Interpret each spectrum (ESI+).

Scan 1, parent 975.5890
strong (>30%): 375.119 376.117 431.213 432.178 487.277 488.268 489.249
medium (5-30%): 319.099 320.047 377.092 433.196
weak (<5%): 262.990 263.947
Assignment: Best ion formula, uncertain: C58H87O8P2+. The selected precursor is its M+2 isotope peak. Estimated probability 0.73. Elutes at 15.2 min.

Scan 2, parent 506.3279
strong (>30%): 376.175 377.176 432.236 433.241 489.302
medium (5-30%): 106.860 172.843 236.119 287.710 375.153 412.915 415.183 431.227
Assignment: Candidate ion formulas, none certain: C29H48NO4S+, score 0.39. Mass differences fit NH3 to 489.302. Elutes at 15.3 min.

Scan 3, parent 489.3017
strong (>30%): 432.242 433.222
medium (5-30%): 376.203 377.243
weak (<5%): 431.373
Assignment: Best ion formula, uncertain: C29H44O4P+. The selected precursor is its M+2 isotope peak. Elutes at 15.3 min.

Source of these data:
Organism or sample type: Mus musculus
MS platform: LTQ Orbitrap Velos
Strain: C57BL/6J
Extract: MPLEx chloroform/methanol, lipid phase
Treatment: mock (PBS)
Material: brain cortex
Method: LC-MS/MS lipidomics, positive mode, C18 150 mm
Time: 6 days
Project: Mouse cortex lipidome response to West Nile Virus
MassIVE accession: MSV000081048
